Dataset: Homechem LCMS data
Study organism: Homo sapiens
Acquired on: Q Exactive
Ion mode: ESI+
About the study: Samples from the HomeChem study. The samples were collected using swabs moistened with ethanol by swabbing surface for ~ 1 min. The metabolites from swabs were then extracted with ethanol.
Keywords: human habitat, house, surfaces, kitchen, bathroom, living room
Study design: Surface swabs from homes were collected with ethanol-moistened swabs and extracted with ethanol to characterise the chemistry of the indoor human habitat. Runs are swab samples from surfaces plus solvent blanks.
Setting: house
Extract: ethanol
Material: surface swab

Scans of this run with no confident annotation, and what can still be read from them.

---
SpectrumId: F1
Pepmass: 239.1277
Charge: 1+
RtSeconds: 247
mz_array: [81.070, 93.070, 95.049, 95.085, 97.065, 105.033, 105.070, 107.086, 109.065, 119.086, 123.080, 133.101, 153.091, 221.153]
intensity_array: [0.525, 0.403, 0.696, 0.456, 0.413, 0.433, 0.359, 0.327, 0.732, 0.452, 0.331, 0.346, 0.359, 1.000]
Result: The ion is C13H19O4+.
Peak assignments: 81.070 C6H9+ | 93.070 C7H9+ | 95.049 C6H7O+ | 95.085 C7H11+ | 97.065 C6H9O+ | 105.033 C7H5O+ | 105.070 C8H9+ | 107.086 C8H11+ | 109.065 C7H9O+ | 119.086 C9H11+ | 123.080 C8H11O+ | 133.101 C10H13+ | 153.091 C9H13O2+ (C4H6O2 lost)

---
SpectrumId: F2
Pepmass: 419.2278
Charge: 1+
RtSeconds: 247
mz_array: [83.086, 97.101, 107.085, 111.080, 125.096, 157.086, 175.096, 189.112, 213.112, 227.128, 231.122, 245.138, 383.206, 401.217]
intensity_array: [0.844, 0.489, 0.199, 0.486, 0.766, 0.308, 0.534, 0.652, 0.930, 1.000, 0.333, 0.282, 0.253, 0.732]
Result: Ion formula probably C20H35O9+.
Peak assignments: 83.086 C6H11+ | 97.101 C7H13+ | 107.085 C8H11+ | 111.080 C7H11O+ | 157.086 C8H13O3+ | 175.096 C8H15O4+ | 189.112 C9H17O4+ | 213.112 C11H17O4+ | 227.128 C12H19O4+ | 231.122 C11H19O5+ | 245.138 C12H21O5+ | 383.206 C20H31O7+ (2 H2O lost) | 401.217 C20H33O8+ (H2O lost)

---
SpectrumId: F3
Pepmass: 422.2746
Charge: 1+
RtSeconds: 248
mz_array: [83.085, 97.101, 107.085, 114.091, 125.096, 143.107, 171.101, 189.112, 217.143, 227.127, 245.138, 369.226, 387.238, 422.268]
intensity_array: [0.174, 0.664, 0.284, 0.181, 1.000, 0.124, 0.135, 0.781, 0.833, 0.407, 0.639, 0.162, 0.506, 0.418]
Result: Ion formula probably C20H40NO8+.
Peak assignments: 83.085 C6H11+ | 97.101 C7H13+ | 107.085 C8H11+ | 143.107 C8H15O2+ | 171.101 C9H15O3+ | 189.112 C9H17O4+ | 217.143 C11H21O4+ | 227.127 C12H19O4+ | 245.138 C12H21O5+ | 369.226 C20H33O6+ (2 H2O + NH3 lost) | 387.238 C20H35O7+ (H2O + NH3 lost)

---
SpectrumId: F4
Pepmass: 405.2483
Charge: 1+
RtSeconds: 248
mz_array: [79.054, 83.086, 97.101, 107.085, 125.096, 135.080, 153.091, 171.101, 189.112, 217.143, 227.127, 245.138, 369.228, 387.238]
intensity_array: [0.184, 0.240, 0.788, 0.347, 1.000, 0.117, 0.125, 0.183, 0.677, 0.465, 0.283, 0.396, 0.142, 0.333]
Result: Ion formula probably C20H37O8+.
Peak assignments: 79.054 C6H7+ | 83.086 C6H11+ | 97.101 C7H13+ | 107.085 C8H11+ | 135.080 C9H11O+ | 153.091 C9H13O2+ | 171.101 C9H15O3+ | 189.112 C9H17O4+ | 217.143 C11H21O4+ | 227.127 C12H19O4+ | 245.138 C12H21O5+ | 369.228 C20H33O6+ (2 H2O lost) | 387.238 C20H35O7+ (H2O lost)

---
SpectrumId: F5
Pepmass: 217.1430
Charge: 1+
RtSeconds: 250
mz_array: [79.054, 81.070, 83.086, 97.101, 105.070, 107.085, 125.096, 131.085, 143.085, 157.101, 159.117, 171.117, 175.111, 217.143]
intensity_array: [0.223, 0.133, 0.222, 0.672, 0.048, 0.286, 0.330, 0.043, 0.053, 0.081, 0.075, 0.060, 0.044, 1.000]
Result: Tentatively the lipid MG 8:0;O (C11H22O5, [M+H-H2O]+).
Peak assignments: 79.054 C6H7+ | 81.070 C6H9+ | 83.086 C6H11+ | 97.101 C7H13+ | 105.070 C8H9+ | 107.085 C8H11+ | 131.085 C10H11+ (CH10O4 lost) | 217.143 precursor

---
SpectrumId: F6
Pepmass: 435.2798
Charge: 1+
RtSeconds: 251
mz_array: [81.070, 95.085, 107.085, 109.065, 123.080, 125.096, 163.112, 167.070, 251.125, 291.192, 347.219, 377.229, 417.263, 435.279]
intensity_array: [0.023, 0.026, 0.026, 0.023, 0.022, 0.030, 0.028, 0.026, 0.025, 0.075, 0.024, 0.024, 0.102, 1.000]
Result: Small ions: 163.112 C11H15O+, 123.080 C8H11O+, 109.065 C7H9O+, 107.085 C8H11+, 95.085 C7H11+, 81.070 C6H9+. No formula scored well. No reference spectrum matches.

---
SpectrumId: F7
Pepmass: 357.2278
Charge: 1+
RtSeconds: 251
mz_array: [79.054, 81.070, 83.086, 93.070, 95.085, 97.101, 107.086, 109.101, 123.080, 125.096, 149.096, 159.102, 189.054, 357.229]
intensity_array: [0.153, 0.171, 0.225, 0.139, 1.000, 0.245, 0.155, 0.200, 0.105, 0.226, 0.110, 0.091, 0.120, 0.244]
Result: C19H33O6+; most likely C19H32O6 as [M+H]+. No structure assigned.
Peak assignments: 79.054 C6H7+ | 81.070 C6H9+ | 83.086 C6H11+ | 93.070 C7H9+ | 95.085 C7H11+ | 97.101 C7H13+ | 107.086 C8H11+ | 109.101 C8H13+ | 123.080 C8H11O+ | 149.096 C10H13O+ | 159.102 C8H15O3+ | 189.054 C11H9O3+ | 357.229 precursor

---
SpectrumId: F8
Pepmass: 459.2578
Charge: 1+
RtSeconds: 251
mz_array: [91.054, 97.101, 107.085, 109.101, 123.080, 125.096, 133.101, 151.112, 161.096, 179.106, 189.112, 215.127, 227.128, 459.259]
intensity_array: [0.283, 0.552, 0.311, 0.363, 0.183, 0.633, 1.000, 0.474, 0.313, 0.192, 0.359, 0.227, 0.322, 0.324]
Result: Ion formula probably C23H39O9+.
Peak assignments: 91.054 C7H7+ | 97.101 C7H13+ | 107.085 C8H11+ | 109.101 C8H13+ | 123.080 C8H11O+ | 133.101 C10H13+ | 151.112 C10H15O+ | 161.096 C11H13O+ | 179.106 C11H15O2+ | 189.112 C9H17O4+ | 215.127 C11H19O4+ | 227.128 C12H19O4+ | 459.259 precursor

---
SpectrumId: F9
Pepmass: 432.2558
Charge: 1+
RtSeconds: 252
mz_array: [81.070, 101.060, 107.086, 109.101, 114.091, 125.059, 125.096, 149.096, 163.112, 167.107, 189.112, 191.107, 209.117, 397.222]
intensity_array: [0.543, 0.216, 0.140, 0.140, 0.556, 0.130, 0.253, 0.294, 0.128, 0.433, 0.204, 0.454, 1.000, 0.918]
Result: Small ions: 163.112 C11H15O+, 149.096 C10H13O+, 125.059 C7H9O2+, 114.091 C6H12NO+, 109.101 C8H13+, 107.086 C8H11+, 101.060 C5H9O2+, 81.070 C6H9+. No formula scored well. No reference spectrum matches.

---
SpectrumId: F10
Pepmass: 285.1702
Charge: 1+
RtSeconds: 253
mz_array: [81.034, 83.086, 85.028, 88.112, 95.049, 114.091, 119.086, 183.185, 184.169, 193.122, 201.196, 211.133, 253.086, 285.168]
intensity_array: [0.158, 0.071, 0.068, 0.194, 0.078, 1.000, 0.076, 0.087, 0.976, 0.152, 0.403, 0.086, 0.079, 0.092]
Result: The ion is C15H25O5+. This scan alone may not settle the call. Some main peaks are unassigned, so the spectrum may be mixed.

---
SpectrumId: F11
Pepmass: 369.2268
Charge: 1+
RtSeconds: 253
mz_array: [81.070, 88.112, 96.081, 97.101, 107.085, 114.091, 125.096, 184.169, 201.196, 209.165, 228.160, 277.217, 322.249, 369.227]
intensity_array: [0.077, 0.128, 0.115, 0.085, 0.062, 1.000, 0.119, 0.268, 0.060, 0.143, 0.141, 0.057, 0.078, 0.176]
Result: Ion formula probably C20H33O6+. Another ion of the same compound would help confirm this. Some main peaks are unassigned, so the spectrum may be mixed.

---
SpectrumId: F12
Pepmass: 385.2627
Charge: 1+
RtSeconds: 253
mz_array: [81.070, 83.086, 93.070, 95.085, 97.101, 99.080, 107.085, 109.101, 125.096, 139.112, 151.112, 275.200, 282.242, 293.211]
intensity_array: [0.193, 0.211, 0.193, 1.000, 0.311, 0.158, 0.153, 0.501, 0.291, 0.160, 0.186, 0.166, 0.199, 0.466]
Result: Small ions: 151.112 C10H15O+, 139.112 C9H15O+, 109.101 C8H13+, 107.085 C8H11+, 99.080 C6H11O+, 97.101 C7H13+, 95.085 C7H11+, 93.070 C7H9+, 83.086 C6H11+, 81.070 C6H9+. Tentative formulas, best first: C19H37N4O2S+ (score 0.16, explains 88%). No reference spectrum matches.

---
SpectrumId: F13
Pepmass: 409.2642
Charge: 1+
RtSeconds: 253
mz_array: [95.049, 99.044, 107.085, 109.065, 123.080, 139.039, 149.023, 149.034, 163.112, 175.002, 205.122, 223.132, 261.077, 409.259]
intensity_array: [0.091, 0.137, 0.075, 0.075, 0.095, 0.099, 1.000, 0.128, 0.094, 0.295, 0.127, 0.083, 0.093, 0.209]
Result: Small ions: 163.112 C11H15O+, 139.039 C7H7O3+, 123.080 C8H11O+, 109.065 C7H9O+, 107.085 C8H11+, 99.044 C5H7O2+, 95.049 C6H7O+. No formula scored well. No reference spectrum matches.

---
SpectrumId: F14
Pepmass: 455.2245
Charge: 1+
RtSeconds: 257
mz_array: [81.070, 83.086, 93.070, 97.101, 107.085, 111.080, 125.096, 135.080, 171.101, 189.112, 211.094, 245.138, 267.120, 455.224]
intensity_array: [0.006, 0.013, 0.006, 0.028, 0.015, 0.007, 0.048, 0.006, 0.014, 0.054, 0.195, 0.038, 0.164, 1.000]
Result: Ion formula probably C21H36NaO9+.
Peak assignments: 83.086 C6H11+ | 97.101 C7H13+ | 107.085 C8H11+ | 171.101 C9H15O3+ | 189.112 C9H17O4+ | 211.094 C9H16NaO4+ | 245.138 C12H21O5+ | 267.120 C12H20NaO5+ | 455.224 precursor

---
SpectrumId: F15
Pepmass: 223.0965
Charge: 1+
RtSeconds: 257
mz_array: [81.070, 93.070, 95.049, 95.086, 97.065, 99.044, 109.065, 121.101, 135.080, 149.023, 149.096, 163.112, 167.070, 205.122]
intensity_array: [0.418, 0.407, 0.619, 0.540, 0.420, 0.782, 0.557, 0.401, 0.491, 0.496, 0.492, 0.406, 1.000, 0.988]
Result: C12H15O4+; most likely C12H14O4 as [M+H]+. No structure assigned.
Peak assignments: 81.070 C6H9+ | 93.070 C7H9+ | 95.049 C6H7O+ | 95.086 C7H11+ | 97.065 C6H9O+ | 99.044 C5H7O2+ | 109.065 C7H9O+ | 121.101 C9H13+ | 135.080 C9H11O+ (C3H4O3 lost) | 149.023 C8H5O3+ (C4H10O lost) | 149.096 C10H13O+ (C2H2O3 lost) | 167.070 C9H11O3+ (C3H4O lost)

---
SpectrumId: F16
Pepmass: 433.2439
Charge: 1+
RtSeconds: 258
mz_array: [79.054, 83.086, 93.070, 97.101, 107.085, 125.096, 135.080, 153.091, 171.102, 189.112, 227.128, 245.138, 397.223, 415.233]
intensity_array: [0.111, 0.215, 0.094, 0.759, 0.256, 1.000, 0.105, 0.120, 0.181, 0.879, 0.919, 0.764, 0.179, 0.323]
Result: Likely magnesium adduct ion: MgC18H39N3O5S+.

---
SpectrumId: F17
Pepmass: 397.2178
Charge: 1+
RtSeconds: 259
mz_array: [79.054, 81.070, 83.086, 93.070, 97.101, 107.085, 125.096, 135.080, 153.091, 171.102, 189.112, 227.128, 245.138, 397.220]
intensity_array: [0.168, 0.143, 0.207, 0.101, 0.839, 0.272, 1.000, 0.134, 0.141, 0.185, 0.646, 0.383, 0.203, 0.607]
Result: Small ions: 171.102 C9H15O3+, 135.080 C9H11O+, 107.085 C8H11+, 97.101 C7H13+, 93.070 C7H9+, 83.086 C6H11+, 81.070 C6H9+, 79.054 C6H7+. No formula scored well. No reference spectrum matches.

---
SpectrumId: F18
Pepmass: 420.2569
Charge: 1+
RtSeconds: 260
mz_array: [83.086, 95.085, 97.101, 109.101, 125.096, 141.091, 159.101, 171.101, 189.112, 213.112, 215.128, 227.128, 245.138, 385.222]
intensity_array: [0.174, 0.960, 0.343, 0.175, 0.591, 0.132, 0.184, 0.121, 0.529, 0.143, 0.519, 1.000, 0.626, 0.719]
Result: Ion formula probably C20H38NO8+.
Peak assignments: 83.086 C6H11+ | 95.085 C7H11+ | 97.101 C7H13+ | 109.101 C8H13+ | 141.091 C8H13O2+ | 159.101 C8H15O3+ | 171.101 C9H15O3+ | 189.112 C9H17O4+ | 213.112 C11H17O4+ | 215.128 C11H19O4+ | 227.128 C12H19O4+ | 245.138 C12H21O5+ | 385.222 C20H33O7+ (H2O + NH3 lost)

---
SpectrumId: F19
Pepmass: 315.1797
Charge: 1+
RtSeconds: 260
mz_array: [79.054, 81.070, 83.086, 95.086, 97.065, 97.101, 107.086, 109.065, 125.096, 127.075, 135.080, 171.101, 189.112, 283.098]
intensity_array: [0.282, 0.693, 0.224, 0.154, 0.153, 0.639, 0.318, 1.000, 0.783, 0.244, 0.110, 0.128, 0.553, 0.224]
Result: C16H27O6+; most likely C16H26O6 as [M+H]+. No structure assigned.
Peak assignments: 79.054 C6H7+ | 81.070 C6H9+ | 83.086 C6H11+ | 95.086 C7H11+ | 97.065 C6H9O+ | 97.101 C7H13+ | 107.086 C8H11+ | 109.065 C7H9O+ | 127.075 C7H11O2+ | 135.080 C9H11O+ | 171.101 C9H15O3+ | 189.112 C9H17O4+

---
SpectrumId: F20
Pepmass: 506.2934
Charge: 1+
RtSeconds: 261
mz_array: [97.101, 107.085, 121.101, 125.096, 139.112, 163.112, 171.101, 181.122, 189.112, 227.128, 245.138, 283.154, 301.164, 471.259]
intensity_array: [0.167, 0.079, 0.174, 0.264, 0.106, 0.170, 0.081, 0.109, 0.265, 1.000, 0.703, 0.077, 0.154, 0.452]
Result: Ion formula probably C24H44NO10+.
Peak assignments: 97.101 C7H13+ | 107.085 C8H11+ | 121.101 C9H13+ | 139.112 C9H15O+ | 163.112 C11H15O+ | 171.101 C9H15O3+ | 181.122 C11H17O2+ | 189.112 C9H17O4+ | 227.128 C12H19O4+ | 245.138 C12H21O5+ | 283.154 C15H23O5+ | 301.164 C15H25O6+ | 471.259 C24H39O9+ (H2O + NH3 lost)

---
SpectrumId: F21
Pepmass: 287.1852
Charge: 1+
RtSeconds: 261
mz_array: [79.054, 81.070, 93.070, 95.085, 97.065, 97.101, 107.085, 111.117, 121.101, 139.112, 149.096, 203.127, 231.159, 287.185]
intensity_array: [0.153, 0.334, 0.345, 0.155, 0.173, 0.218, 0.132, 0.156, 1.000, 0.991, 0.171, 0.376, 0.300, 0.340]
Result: C15H27O5+; most likely C15H26O5 as [M+H]+. No structure assigned.
Peak assignments: 79.054 C6H7+ | 81.070 C6H9+ | 93.070 C7H9+ | 95.085 C7H11+ | 97.065 C6H9O+ | 97.101 C7H13+ | 107.085 C8H11+ | 111.117 C8H15+ | 121.101 C9H13+ | 139.112 C9H15O+ | 149.096 C10H13O+ | 203.127 C10H19O4+ (C5H8O lost) | 231.159 C12H23O4+ (C3H4O lost) | 287.185 precursor

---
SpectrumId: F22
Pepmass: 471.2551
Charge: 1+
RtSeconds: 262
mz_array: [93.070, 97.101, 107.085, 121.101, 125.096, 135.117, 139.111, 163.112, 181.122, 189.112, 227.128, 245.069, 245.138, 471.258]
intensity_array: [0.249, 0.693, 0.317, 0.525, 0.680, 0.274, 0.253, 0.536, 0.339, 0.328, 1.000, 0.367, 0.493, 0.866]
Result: Tentative formulas, best first: C19H39N2O11+ (score 0.57, explains 91%). Top candidate: [M+H]+ of C19H38N2O11. Assuming C19H39N2O11+: assigned ions: 245.138 C12H21O5+, 227.128 C12H19O4+, 189.112 C9H17O4+, 181.122 C11H17O2+, 163.112 C11H15O+, 139.111 C9H15O+, 135.117 C10H15+, 121.101 C9H13+, 107.085 C8H11+, 97.101 C7H13+, 93.070 C7H9+. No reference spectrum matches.

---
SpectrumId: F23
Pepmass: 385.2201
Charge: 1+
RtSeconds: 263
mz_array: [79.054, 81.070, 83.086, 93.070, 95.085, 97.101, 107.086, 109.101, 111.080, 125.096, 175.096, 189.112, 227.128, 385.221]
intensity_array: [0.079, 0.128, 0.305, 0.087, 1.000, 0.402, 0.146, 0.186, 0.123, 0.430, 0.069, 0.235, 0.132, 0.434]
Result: Ion formula probably C20H33O7+. Another ion of the same compound would help confirm this.
Peak assignments: 79.054 C6H7+ | 81.070 C6H9+ | 83.086 C6H11+ | 93.070 C7H9+ | 95.085 C7H11+ | 97.101 C7H13+ | 107.086 C8H11+ | 109.101 C8H13+ | 111.080 C7H11O+ | 175.096 C8H15O4+ | 189.112 C9H17O4+ | 227.128 C12H19O4+ | 385.221 precursor

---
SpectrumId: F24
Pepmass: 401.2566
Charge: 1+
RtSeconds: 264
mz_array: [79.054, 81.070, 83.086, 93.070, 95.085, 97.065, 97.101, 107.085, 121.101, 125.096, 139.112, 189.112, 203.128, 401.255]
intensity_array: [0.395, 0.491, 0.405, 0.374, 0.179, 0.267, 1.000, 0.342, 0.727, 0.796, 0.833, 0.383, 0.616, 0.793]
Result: Small ions: 139.112 C9H15O+, 121.101 C9H13+, 107.085 C8H11+, 97.101 C7H13+, 97.065 C6H9O+, 95.085 C7H11+, 93.070 C7H9+, 83.086 C6H11+, 81.070 C6H9+, 79.054 C6H7+. Tentative formulas, best first: C20H38N2O4P+ (score 0.12, explains 97%). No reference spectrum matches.

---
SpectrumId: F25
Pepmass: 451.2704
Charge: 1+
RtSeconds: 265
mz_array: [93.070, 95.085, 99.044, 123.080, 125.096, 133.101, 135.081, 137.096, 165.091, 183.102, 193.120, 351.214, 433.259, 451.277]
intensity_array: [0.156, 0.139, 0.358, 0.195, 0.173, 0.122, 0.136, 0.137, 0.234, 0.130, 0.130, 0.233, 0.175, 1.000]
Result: Losses from the precursor: H2O to 433.259. Small ions: 137.096 C9H13O+, 135.081 C9H11O+, 133.101 C10H13+, 123.080 C8H11O+, 99.044 C5H7O2+, 95.085 C7H11+, 93.070 C7H9+. No formula scored well. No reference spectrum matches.

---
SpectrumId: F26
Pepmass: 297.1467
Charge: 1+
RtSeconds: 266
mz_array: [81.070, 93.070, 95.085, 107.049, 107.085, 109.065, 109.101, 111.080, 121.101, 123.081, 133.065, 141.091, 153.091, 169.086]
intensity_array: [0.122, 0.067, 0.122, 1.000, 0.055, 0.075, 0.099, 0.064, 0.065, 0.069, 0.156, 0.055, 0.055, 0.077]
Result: Ion formula probably C19H21O3+.
Peak assignments: 81.070 C6H9+ | 93.070 C7H9+ | 95.085 C7H11+ | 107.049 C7H7O+ | 107.085 C8H11+ | 109.065 C7H9O+ | 109.101 C8H13+ | 111.080 C7H11O+ | 121.101 C9H13+ | 123.081 C8H11O+ | 133.065 C9H9O+ | 141.091 C8H13O2+ | 153.091 C9H13O2+ | 169.086 C9H13O3+

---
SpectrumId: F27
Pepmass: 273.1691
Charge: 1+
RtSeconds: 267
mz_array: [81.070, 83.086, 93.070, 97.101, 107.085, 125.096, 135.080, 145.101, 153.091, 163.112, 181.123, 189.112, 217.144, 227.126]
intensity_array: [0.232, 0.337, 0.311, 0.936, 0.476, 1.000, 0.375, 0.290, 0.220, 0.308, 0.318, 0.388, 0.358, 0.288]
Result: Ion formula probably C14H25O5+.
Peak assignments: 81.070 C6H9+ | 83.086 C6H11+ | 93.070 C7H9+ | 97.101 C7H13+ | 107.085 C8H11+ | 135.080 C9H11O+ | 145.101 C11H13+ | 153.091 C9H13O2+ | 163.112 C11H15O+ | 181.123 C11H17O2+ (C3H8O3 lost) | 189.112 C9H17O4+ (C5H8O lost) | 217.144 C11H21O4+ (C3H4O lost)

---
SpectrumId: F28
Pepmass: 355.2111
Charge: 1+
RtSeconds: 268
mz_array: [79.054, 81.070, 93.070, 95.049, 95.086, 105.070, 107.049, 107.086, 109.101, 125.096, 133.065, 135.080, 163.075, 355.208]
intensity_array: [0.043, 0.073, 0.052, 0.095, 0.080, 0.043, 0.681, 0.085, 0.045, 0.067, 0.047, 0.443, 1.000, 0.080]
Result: C19H31O6+; most likely C19H30O6 as [M+H]+. No structure assigned. This scan alone may not settle the call.
Peak assignments: 79.054 C6H7+ | 81.070 C6H9+ | 93.070 C7H9+ | 95.049 C6H7O+ | 95.086 C7H11+ | 105.070 C8H9+ | 107.049 C7H7O+ | 107.086 C8H11+ | 109.101 C8H13+ | 133.065 C9H9O+ | 135.080 C9H11O+ | 163.075 C10H11O2+ | 355.208 precursor

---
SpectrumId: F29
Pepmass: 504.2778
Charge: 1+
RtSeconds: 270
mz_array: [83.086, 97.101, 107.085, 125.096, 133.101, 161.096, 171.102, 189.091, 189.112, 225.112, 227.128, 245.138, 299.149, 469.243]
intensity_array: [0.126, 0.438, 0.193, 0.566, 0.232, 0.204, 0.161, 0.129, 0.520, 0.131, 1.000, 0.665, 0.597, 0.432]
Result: Small ions: 171.102 C9H15O3+, 133.101 C10H13+, 107.085 C8H11+, 97.101 C7H13+, 83.086 C6H11+. Tentative formulas, best first: C24H42NO10+ (score 0.25, explains 100%). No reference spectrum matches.
